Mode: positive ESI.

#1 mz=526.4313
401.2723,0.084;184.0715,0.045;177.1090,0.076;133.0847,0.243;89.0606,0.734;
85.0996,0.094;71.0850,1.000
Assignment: Tentatively CCCCCCCCCCCCCOCCOCCOCCOCCOCCOCCOCCO or a related isomer (C27H56O8, [M+NH4]+). Class: Organooxygen compounds. Retention 0.8 min.
Possible structures for C27H56O8 [M+NH4]+ (probability): 39% CCCCCCCCCCCCCOCCOCCOCCOCCOCCOCCOCCO; 4% CC(C)CCCCCCCCCCOCCOCCOCCOCCOCCOCCOCCO; 57% not listed
Annotated peaks: 71.0850 = C5H11+

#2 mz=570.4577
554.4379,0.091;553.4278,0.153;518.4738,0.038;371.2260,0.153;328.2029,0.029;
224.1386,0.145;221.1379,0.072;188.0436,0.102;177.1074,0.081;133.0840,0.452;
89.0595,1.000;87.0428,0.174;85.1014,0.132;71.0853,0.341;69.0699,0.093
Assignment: Ion C29H64NO9+, likely [M+NH4]+ of C29H60O9; structure open. Class: Organooxygen compounds. Retention 0.7 min.
Possible structures for C29H60O9 [M+NH4]+ (probability): 22% CCCCCCCCCCCCCOCCOCCOCCOCCOCCOCCOCCOCCO; 15% CCCCCCCCCCCC(C)OCCOCCOCCOCCOCCOCCOCCOCCO; 63% not listed
Annotated peaks: 553.4278 = C29H61O9+ (NH3 lost); 371.2260 = C16H35O9+; 221.1379 = C10H21O5+; 89.0595 = C4H9O2+; 85.1014 = C6H13+; 71.0853 = C5H11+; 69.0699 = C5H9+

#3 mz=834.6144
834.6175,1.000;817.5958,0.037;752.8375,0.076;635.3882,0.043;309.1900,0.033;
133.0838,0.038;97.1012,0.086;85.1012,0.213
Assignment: Fragments with one fitting formula: 97.1012 C7H13+, 85.1012 C6H13+. Retention 2.2 min.

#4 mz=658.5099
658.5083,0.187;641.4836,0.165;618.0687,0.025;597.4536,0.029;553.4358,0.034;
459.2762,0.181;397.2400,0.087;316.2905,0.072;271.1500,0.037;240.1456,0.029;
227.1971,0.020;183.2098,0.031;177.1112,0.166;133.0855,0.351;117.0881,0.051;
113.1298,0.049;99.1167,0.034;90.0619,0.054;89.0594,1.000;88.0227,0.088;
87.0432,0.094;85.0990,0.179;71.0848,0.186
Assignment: Ion C33H72NO11+, likely [M+NH4]+ of C33H68O11; structure open. Class: Organooxygen compounds. Retention 2.3 min.
Possible structures for C33H68O11 [M+NH4]+ (probability): 22% C13-Alcohol-10-ethoxylate, CCCCCCCCCCCCCOCCOCCOCCOCCOCCOCCOCCOCCOCCOCCO; 20% CCCCCCCCCCCC(C)OCCOCCOCCOCCOCCOCCOCCOCCOCCOCCO; 5% CC(C)CCCCCCCCCCOCCOCCOCCOCCOCCOCCOCCOCCOCCOCCO; 53% not listed
Annotated peaks: 658.5083 = C33H72NO11+ (precursor); 641.4836 = C33H69O11+ (NH3 lost); 177.1112 = C8H17O4+; 133.0855 = C6H13O3+; 89.0594 = C4H9O2+; 87.0432 = C4H7O2+; 71.0848 = C5H11+

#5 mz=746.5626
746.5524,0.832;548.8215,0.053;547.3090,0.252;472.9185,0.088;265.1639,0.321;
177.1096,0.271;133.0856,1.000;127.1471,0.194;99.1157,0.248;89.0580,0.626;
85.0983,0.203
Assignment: Fragments with one fitting formula: 127.1471 C9H19+, 99.1157 C7H15+. Retention 2.1 min.

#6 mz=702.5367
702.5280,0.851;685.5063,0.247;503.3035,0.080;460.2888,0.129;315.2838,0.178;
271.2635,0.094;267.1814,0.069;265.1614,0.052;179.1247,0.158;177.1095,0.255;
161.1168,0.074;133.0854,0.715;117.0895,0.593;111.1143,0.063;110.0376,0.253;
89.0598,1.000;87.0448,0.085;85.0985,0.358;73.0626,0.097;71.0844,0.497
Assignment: Precursor loses NH3 to 685.5063. Fragments with one fitting formula: 89.0598 C4H9O2+, 87.0448 C4H7O2+, 71.0844 C5H11+. Commonly read as 89.0598 (polyethylene glycol unit), though other structures fit. Retention 2.2 min.

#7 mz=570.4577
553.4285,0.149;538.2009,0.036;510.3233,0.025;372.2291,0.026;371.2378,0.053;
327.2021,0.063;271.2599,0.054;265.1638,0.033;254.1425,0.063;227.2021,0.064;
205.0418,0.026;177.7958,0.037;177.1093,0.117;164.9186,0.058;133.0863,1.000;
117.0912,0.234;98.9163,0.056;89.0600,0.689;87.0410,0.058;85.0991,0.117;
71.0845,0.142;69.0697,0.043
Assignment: Ion C29H64NO9+, likely [M+NH4]+ of C29H60O9; structure open. Class: Organooxygen compounds. Retention 2.4 min.
Possible structures for C29H60O9 [M+NH4]+ (probability): 22% CCCCCCCCCCCCCOCCOCCOCCOCCOCCOCCOCCOCCO; 15% CCCCCCCCCCCC(C)OCCOCCOCCOCCOCCOCCOCCOCCO; 63% not listed
Annotated peaks: 553.4285 = C29H61O9+ (NH3 lost); 327.2021 = C14H31O8+; 133.0863 = C6H13O3+; 117.0912 = C6H13O2+; 89.0600 = C4H9O2+; 71.0845 = C5H11+; 69.0697 = C5H9+

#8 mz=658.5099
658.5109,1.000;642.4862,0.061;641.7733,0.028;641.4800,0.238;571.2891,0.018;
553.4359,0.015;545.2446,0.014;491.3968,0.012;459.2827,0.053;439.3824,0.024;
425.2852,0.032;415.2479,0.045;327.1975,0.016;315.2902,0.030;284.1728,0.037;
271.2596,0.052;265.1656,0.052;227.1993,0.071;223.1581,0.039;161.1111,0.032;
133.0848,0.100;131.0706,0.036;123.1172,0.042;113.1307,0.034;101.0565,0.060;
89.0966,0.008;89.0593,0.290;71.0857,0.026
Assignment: Precursor loses NH3 to 641.4800. Fragments with one fitting formula: 131.0706 C6H11O3+, 123.1172 C9H15+, 89.0593 C4H9O2+, 71.0857 C5H11+. Commonly read as 89.0593 (polyethylene glycol unit), though other structures fit. Retention 2.3 min.

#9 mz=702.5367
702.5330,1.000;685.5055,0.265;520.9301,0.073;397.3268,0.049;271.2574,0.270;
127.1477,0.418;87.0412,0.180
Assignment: Precursor loses NH3 to 685.5055. Fragments with one fitting formula: 127.1477 C9H19+. Retention 1.4 min.

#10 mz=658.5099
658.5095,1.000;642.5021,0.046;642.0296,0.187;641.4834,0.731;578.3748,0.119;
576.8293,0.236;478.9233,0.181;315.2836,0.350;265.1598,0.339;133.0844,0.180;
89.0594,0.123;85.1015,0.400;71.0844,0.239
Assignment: Fragments with one fitting formula: 89.0594 C4H9O2+, 85.1015 C6H13+, 71.0844 C5H11+. Commonly read as 89.0594 (polyethylene glycol unit), though other structures fit. Retention 0.4 min.

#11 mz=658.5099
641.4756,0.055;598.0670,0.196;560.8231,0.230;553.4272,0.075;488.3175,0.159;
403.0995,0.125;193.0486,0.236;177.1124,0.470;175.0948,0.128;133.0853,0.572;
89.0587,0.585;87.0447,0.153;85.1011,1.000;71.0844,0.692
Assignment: Ion formula probably C40H68NO6+. Retention 1.8 min.
Annotated peaks: 641.4756 = C40H65O6+ (NH3 lost); 193.0486 = C10H9O4+; 87.0447 = C4H7O2+; 85.1011 = C6H13+; 71.0844 = C5H11+

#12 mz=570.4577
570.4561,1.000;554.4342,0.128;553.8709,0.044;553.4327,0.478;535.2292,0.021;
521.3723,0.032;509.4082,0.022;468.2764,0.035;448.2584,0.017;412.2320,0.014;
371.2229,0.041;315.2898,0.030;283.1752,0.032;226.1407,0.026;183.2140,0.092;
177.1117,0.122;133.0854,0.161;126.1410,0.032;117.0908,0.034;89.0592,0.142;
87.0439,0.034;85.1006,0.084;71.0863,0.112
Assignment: Ion C29H64NO9+, likely [M+NH4]+ of C29H60O9; structure open. Class: Organooxygen compounds. A better scan would help confirm this. Retention 2.4 min.
Possible structures for C29H60O9 [M+NH4]+ (probability): 20% CCCCCCCCCCCCCOCCOCCOCCOCCOCCOCCOCCOCCO; 13% CCCCCCCCCCCC(C)OCCOCCOCCOCCOCCOCCOCCOCCO; 67% not listed
Annotated peaks: 570.4561 = C29H64NO9+ (precursor); 553.4327 = C29H61O9+ (NH3 lost); 283.1752 = C12H27O7+; 177.1117 = C8H17O4+; 133.0854 = C6H13O3+; 117.0908 = C6H13O2+; 89.0592 = C4H9O2+; 87.0439 = C4H7O2+; 85.1006 = C6H13+; 71.0863 = C5H11+

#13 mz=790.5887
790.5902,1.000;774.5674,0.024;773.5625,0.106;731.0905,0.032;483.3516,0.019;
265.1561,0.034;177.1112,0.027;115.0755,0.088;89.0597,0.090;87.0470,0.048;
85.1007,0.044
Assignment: Fragments with one fitting formula: 115.0755 C6H11O2+, 89.0597 C4H9O2+, 85.1007 C6H13+. Commonly read as 89.0597 (polyethylene glycol unit), though other structures fit. Retention 2.2 min.

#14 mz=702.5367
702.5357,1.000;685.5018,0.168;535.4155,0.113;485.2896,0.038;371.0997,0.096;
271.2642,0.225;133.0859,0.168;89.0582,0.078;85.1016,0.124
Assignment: Precursor loses NH3 to 685.5018. Fragments with one fitting formula: 85.1016 C6H13+. Retention 2.2 min.

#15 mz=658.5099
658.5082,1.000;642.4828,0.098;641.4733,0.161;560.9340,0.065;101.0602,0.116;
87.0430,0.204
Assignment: Ion formula probably C40H68NO6+. A better scan would help confirm this. Retention 1.5 min.
Annotated peaks: 658.5082 = C40H68NO6+ (precursor); 642.4828 = C40H66O6+•; 641.4733 = C40H65O6+ (NH3 lost); 101.0602 = C5H9O2+; 87.0430 = C4H7O2+

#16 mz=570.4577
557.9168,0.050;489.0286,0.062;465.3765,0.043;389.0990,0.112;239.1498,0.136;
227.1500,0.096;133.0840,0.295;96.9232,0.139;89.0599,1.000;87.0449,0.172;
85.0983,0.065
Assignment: Fragments with one fitting formula: 89.0599 C4H9O2+, 87.0449 C4H7O2+. Commonly read as 89.0599 (polyethylene glycol unit), though other structures fit. Retention 2.1 min.

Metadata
Mass spectrometer: 6560 Q-TOF LC/MS
Study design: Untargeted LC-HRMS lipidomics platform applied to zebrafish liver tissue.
Sample metadata: run type: pooled QC
Study: Lipidomics of zebrafish liver tissues
